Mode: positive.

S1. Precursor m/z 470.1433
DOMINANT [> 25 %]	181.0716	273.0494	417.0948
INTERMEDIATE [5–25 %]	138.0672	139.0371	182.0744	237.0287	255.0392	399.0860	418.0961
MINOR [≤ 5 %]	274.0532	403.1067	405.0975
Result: Not annotated. Retention 0.7 min.

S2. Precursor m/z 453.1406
DOMINANT [> 25 %]	123.0424	139.0385 [C7H7O3+]	291.0851 [C15H15O6+ (C6H10O5 lost)]
INTERMEDIATE [5–25 %]	147.0439 [C9H7O2+]	161.0589 [C10H9O2+]	165.0552 [C9H9O3+]	207.0655 [C11H11O4+]	249.0775	292.0840
MINOR [≤ 5 %]	140.0423	151.0395 [C8H7O3+]
Result: [M+H]+ of C21H24O11; a weak lead is Catechin 7-O-glucopyranoside, OCC1OC(Oc2cc(O)c3c(c2)OC(c2ccc(O)c(O)c2)C(O)C3)C(O)C(O)C1O or something close to it. Class: Flavonoids. Retention 1.8 min.
Ranked candidates for C21H24O11 [M+H]+: 0.50 Catechin 7-O-glucopyranoside, OCC1OC(Oc2cc(O)c3c(c2)OC(c2ccc(O)c(O)c2)C(O)C3)C(O)C(O)C1O; 0.17 Catechin-5-O-glucoside, OCC1OC(Oc2cc(O)cc3c2CC(O)C(c2ccc(O)c(O)c2)O3)C(O)C(O)C1O; 0.07 Catechin 4'-O-glucopyranoside, OCC1OC(Oc2ccc(C3Oc4cc(O)cc(O)c4CC3O)cc2O)C(O)C(O)C1O; 0.05 Catechin 3'-glucoside, OCC1OC(Oc2cc(C3Oc4cc(O)cc(O)c4CC3O)ccc2O)C(O)C(O)C1O; 0.21 not listed

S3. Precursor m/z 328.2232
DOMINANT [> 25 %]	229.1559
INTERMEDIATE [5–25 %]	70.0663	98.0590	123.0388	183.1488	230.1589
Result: Ion formula C16H30N3O4+; adduct and structure open. A better scan would help confirm this. Retention 3.0 min.

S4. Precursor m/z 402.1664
DOMINANT [> 25 %]	191.0705 [C11H11O3+]	250.1192 [C12H16N3O3+ (C8H8O3 lost)]	402.1661 [C20H24N3O6+ precursor]
INTERMEDIATE [5–25 %]	70.0653 [C4H8N+]	112.0873 [C5H10N3+]	123.0430 [C7H7O2+]	151.0378	163.0788	190.0868 [C11H12NO2+]	192.0733	233.0940 [C15H11N3+•]	251.1233
MINOR [≤ 5 %]	208.0984
Result: Ion C20H24N3O6+, likely [M+H]+ of C20H23N3O6; structure open. Retention 3.5 min.

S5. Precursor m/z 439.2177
DOMINANT [> 25 %]	103.0384 [C4H7O3+]	127.0387 [C6H7O3+]	145.0493 [C6H9O4+]
INTERMEDIATE [5–25 %]	85.0291 [C4H5O2+]	99.0437 [C5H7O2+]	109.0265	128.0400	163.0600 [C6H11O5+]	187.0598 [C8H11O5+]	307.1046
MINOR [≤ 5 %]	97.0278 [C5H5O2+]	97.1024	113.0936
Result: Ion C19H35O11+, likely [M+H]+ of C19H34O11; structure open. Class: Saccharolipids. Retention 3.6 min.

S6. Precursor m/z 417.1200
DOMINANT [> 25 %]	123.0448 [C7H7O2+]	127.0380 [C6H7O3+]	139.0388 [C7H7O3+]	151.0391 [C8H7O3+]	163.0390 [C9H7O3+]	191.0318	265.0713 [C13H13O6+ (C8H8O3 lost)]	285.0754 [C16H13O5+ (C5H8O4 lost)]
INTERMEDIATE [5–25 %]	147.0407	152.0417	165.0536 [C9H9O3+]	286.0773	287.0565	303.0875
Result: Best ion formula, uncertain: C21H21O9+. Retention 3.7 min.

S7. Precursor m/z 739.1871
DOMINANT [> 25 %]	287.0554 [C15H11O6+]	299.0556 [C16H11O6+]	425.0872 [C22H17O9+]	426.0911	451.1035 [C24H19O9+]
INTERMEDIATE [5–25 %]	259.0593 [C14H11O5+]	271.0596 [C15H11O5+]	300.0591	311.0563	407.0765 [C22H15O8+]	437.0869 [C23H17O9+]	452.1045	559.1226 [C30H23O11+ (C6H12O6 lost)]	577.1365
Result: [M+H]+ of C36H34O17; a weak lead is OCC1OC(OC2C3c4c(O)cc(O)cc4OC2(c2ccc(O)c(O)c2)Oc2cc(O)c4c(c23)OC(c2ccc(O)c(O)c2)C(O)C4)C(O)C(O)C1O or something close to it. Class: Flavonoids. Retention 3.8 min.
Ranked candidates for C36H34O17 [M+H]+: 0.13 OCC1OC(OC2C3c4c(O)cc(O)cc4OC2(c2ccc(O)c(O)c2)Oc2cc(O)c4c(c23)OC(c2ccc(O)c(O)c2)C(O)C4)C(O)C(O)C1O; 0.04 OCC1OC(Oc2cc(O)c3c(c2)OC2(c4ccc(O)c(O)c4)Oc4cc(O)c5c(c4C3C2O)OC(c2ccc(O)c(O)c2)C(O)C5)C(O)C(O)C1O (in silico); 0.83 not listed

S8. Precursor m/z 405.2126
DOMINANT [> 25 %]	85.0278 [C4H5O2+]	99.0440 [C5H7O2+]	103.0383 [C4H7O3+]	109.0278 [C6H5O2+]	127.0387 [C6H7O3+]
INTERMEDIATE [5–25 %]	81.0332 [C5H5O+]	128.0414	145.0508	187.0589 [C8H11O5+]	253.0689
MINOR [≤ 5 %]	97.0297
Result: Best ion formula, uncertain: C19H33O9+. Retention 4.6 min.

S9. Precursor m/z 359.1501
DOMINANT [> 25 %]	177.0543 [C10H9O3+ (C10H14O3 lost)]	179.0701 [C10H11O3+ (C10H12O3 lost)]	193.0867	208.1092 [C12H16O3+•]
INTERMEDIATE [5–25 %]	133.0649 [C9H9O+]	135.0429	150.0644	161.0604 [C10H9O2+ (C10H14O4 lost)]	165.0897	176.0848	177.0907 [C11H13O2+ (C9H10O4 lost)]	178.0587	181.0852 [C10H13O3+ (C10H10O3 lost)]	192.0782
Result: Ion C20H23O6+, likely [M+H]+ of C20H22O6; structure open. Retention 6.2 min.
Ranked candidates for C20H22O6 [M+H]+: 0.15 COc1cc(C2Oc3cc(C(C)=O)ccc3OC2C)cc(OC)c1OC (in silico); 0.85 not listed

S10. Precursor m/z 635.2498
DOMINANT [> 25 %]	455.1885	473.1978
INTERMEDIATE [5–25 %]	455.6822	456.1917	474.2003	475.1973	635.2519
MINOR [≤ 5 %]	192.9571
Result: Losses from the precursor: C6H10O5 to 473.1978. Formula candidates: C30H44NaO11S+, score 0.38. Retention 6.5 min.

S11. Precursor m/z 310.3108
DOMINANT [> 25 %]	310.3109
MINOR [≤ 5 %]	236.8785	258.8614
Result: Ion formula C20H40NO+; adduct and structure open. A better scan would help confirm this. Retention 9.4 min.

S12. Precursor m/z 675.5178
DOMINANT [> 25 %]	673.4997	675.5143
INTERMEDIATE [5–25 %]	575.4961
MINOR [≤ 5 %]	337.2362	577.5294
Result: Best ion formula, uncertain: C39H72NaO7+. Retention 10.3 min.

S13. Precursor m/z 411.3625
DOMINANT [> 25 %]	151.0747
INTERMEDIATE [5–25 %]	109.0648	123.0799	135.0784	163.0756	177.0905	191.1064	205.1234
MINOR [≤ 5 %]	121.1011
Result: Best ion formula, uncertain: C29H47O+. This ion alone may not settle the call. Some main peaks are unassigned, so the spectrum may be mixed. Retention 10.8 min.

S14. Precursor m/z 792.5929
DOMINANT [> 25 %]	792.5950 [C44H83NNaO9+ precursor]
MINOR [≤ 5 %]	194.9999	631.4792 [C35H67O9+ (C9H16NNa lost)]	789.5355	790.5466
Result: Probably HexCer 38:2;O3, C44H83NO9, as [M+Na]+. This ion alone may not settle the call. Retention 11.0 min.

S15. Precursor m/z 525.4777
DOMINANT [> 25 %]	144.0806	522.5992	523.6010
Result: [M+H]+ of C35H60N2O; a weak lead is N-Pentacosanoyltryptamine, CCCCCCCCCCCCCCCCCCCCCCCCC(=O)NCCc1c[nH]c2ccccc12 or something close to it. Some main peaks are unassigned, so the spectrum may be mixed. Retention 11.5 min.

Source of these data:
Source given for the study: food metagenome
Acquired on: maXis
Study design: Food and beverage samples from Italy, including plants, insects, dairy and processed foods, were profiled by untargeted LC-MS/MS after ethanol-water extraction. The design is a survey of many food types, with no treatment groups.
Material: dark chocolate 72%
Method: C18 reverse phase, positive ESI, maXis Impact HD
Food source: plant
Extract: ethanol-water (19:1)
Dataset: GFOP - Food - Italy - Italy plate2
Keywords: food, Italy
